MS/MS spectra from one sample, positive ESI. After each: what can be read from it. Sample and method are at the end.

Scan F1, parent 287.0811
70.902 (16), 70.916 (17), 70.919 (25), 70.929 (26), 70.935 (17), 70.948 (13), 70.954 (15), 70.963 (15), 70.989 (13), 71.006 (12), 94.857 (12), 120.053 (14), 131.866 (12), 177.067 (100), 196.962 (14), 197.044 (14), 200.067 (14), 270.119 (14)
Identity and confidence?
Best ion formula, uncertain: C9H21O6P2+. A better scan would help confirm this. Much of the strong signal is not assigned to this ion. Eluted at 11.5 min.

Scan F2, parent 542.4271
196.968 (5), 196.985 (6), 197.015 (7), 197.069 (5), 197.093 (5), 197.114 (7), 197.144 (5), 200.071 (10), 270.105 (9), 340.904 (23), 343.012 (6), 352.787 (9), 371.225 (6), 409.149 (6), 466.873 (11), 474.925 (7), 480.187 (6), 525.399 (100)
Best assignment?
Best ion formula, uncertain: C28H56N5O5+. Confidence 0.57. Eluted at 11.2 min.
Peaks:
m/z 197.114 C6H17N2O5+
m/z 525.399 C28H53N4O5+

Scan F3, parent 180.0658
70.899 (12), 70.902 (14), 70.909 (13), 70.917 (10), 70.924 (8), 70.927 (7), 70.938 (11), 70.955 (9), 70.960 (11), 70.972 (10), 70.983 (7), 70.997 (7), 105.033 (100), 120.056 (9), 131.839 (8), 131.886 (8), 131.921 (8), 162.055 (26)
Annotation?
Tentatively Hippuric acid, O=C(O)CNC(=O)c1ccccc1 or a related isomer (C9H9NO3, [M+H]+). Likely class: Benzene and substituted derivatives. Confidence 0.69. Eluted at 11.9 min.
Peaks:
m/z 105.033 C7H5O+
m/z 162.055 C9H8NO2+
Structure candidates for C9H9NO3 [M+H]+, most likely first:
Hippuric acid, O=C(O)CNC(=O)c1ccccc1 0.35
none of these 0.65

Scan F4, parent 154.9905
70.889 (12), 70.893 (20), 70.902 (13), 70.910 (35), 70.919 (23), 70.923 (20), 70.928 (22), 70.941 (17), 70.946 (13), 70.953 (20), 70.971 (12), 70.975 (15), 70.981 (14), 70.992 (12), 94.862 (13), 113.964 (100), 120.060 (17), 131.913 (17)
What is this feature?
Likely inorganic or metal-containing ion. Confidence 0.65. Eluted at 11.9 min.

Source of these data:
Source: Homo sapiens
MS platform: LTQ Orbitrap
This injection: material: urine; method: positive ionization, DDA, LTQ Orbitrap; time: 24 h; treatment: bilberry (Vaccinium myrtillus) supplement
Data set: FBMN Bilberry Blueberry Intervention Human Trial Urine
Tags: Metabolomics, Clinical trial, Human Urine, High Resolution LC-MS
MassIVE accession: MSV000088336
